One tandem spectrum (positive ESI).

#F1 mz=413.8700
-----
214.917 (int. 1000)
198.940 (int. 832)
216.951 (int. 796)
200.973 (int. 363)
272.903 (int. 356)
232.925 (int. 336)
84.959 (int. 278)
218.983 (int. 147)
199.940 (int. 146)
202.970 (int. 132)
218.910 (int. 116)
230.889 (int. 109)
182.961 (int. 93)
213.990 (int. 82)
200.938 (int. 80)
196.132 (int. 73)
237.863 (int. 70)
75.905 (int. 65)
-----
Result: Likely inorganic or metal-containing ion. tR 53 s.

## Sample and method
Organisms in the study include: Aspergillaceae sp., Meruliaceae sp.
Mass spectrometer: Q Exactive Plus
Preparation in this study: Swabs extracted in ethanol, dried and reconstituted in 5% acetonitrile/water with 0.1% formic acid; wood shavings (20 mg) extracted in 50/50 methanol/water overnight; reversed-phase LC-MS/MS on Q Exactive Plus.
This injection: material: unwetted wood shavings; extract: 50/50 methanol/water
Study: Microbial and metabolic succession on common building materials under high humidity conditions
